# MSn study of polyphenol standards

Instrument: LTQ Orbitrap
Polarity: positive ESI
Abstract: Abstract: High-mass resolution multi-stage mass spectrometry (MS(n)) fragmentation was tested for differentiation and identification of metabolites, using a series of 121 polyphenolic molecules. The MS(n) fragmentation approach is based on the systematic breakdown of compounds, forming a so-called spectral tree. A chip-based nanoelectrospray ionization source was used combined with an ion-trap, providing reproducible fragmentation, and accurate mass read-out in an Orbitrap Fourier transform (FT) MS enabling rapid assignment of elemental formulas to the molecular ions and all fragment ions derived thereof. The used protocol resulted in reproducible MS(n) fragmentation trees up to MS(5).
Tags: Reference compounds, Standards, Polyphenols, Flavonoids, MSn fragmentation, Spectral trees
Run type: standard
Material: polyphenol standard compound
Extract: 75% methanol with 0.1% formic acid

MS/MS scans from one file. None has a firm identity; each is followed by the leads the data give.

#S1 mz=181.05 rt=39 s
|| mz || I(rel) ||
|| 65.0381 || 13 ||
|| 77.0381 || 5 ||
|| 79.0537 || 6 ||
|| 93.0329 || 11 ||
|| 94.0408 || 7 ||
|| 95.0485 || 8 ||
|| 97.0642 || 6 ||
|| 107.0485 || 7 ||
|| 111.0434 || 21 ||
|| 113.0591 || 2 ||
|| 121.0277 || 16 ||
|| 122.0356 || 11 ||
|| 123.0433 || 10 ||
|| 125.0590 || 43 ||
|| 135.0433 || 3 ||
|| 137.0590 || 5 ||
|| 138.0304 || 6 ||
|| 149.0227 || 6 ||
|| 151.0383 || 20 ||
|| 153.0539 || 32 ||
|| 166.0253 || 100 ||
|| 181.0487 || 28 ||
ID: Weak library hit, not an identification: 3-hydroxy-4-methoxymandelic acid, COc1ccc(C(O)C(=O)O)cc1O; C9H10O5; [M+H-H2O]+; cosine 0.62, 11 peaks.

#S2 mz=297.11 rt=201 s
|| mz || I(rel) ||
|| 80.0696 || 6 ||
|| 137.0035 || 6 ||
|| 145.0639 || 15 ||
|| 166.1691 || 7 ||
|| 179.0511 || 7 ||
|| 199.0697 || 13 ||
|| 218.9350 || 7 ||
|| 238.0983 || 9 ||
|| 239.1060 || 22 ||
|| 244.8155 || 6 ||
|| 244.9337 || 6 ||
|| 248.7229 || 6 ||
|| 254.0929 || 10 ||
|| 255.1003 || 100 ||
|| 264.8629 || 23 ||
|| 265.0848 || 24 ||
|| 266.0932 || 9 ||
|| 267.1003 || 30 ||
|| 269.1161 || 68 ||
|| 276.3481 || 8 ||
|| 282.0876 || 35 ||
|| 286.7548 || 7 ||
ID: Unassigned.

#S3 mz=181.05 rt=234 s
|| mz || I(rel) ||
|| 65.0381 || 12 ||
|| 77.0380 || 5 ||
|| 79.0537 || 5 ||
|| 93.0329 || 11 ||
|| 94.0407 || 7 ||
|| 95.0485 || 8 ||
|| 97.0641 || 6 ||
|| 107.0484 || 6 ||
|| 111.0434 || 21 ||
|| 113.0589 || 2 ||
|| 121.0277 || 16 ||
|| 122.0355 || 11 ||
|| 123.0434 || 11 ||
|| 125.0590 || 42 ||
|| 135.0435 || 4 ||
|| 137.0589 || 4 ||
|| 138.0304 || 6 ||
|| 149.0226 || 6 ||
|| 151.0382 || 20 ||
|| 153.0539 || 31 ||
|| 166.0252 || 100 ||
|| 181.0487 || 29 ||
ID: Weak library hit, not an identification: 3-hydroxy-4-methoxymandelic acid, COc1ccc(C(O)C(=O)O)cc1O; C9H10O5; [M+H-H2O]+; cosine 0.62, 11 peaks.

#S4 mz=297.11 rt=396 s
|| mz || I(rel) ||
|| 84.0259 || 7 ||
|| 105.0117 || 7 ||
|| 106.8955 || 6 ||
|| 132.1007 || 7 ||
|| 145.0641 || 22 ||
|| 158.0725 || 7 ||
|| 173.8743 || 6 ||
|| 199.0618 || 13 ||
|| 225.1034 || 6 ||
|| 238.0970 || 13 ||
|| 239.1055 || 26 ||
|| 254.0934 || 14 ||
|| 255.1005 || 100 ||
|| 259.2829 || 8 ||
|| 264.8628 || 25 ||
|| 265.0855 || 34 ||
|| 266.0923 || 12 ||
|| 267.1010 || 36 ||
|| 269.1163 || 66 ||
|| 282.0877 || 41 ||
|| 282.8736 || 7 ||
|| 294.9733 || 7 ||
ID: Not annotated.

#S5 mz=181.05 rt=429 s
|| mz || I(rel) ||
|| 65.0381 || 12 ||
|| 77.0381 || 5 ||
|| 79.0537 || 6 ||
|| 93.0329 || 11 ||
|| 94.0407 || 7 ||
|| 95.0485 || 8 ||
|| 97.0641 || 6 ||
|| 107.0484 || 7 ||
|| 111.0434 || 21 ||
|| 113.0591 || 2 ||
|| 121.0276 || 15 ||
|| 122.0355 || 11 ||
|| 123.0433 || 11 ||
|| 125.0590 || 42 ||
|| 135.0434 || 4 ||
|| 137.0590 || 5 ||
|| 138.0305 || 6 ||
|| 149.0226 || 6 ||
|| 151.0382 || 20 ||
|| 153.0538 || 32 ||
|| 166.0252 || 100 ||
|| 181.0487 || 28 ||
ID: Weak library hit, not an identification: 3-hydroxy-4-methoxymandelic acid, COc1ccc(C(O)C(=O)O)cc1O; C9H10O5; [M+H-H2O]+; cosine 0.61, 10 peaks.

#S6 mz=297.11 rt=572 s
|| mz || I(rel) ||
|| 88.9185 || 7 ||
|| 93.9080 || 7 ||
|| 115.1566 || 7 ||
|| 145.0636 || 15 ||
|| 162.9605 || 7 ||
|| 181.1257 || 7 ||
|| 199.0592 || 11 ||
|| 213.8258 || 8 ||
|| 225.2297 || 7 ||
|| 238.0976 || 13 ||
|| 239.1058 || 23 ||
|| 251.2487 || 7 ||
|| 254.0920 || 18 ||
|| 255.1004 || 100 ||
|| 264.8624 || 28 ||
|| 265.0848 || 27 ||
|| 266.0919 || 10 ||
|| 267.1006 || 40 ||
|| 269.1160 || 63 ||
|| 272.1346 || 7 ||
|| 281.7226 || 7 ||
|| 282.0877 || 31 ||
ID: Unassigned.

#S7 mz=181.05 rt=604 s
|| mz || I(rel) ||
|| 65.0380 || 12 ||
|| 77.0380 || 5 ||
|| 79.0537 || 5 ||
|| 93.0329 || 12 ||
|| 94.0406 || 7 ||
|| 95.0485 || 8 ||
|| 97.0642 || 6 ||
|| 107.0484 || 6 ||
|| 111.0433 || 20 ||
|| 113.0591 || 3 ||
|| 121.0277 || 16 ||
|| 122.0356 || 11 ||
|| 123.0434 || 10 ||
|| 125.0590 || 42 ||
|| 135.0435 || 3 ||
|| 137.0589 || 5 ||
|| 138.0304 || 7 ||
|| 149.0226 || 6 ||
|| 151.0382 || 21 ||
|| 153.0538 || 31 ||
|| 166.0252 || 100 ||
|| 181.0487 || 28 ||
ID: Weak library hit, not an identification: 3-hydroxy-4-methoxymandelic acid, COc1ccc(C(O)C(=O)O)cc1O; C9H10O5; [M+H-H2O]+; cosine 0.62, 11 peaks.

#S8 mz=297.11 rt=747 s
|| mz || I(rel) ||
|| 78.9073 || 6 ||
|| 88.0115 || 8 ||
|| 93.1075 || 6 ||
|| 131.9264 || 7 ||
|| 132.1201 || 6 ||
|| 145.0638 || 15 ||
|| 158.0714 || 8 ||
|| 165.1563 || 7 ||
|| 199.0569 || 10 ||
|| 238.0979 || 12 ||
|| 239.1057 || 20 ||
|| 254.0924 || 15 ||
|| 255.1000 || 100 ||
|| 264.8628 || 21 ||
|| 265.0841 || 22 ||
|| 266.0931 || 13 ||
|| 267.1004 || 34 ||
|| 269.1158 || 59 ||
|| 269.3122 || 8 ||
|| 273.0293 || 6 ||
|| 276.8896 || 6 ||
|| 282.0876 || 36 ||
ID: No annotation.

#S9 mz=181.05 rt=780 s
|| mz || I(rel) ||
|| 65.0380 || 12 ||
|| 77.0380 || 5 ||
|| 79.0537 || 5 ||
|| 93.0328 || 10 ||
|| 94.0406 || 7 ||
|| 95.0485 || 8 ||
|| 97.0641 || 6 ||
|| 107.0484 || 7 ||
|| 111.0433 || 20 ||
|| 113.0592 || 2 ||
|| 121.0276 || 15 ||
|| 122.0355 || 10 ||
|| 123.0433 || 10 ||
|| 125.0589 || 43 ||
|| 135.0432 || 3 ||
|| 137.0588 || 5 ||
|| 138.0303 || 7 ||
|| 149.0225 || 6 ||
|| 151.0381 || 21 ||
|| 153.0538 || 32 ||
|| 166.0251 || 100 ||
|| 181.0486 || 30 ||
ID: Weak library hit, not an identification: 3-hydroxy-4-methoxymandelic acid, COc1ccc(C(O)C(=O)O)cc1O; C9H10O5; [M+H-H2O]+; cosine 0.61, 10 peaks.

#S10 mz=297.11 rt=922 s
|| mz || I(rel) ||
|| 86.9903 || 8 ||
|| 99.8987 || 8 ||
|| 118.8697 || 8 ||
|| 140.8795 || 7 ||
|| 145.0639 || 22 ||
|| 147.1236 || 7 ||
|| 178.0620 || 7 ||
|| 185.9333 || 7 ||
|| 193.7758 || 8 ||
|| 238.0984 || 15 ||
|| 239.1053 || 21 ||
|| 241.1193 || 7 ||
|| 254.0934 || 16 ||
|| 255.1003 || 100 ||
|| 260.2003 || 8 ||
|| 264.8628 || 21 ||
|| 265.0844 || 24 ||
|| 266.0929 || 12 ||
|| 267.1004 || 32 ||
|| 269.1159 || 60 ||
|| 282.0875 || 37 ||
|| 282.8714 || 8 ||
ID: By mass alone: 147.1236 C5H15N4O+.
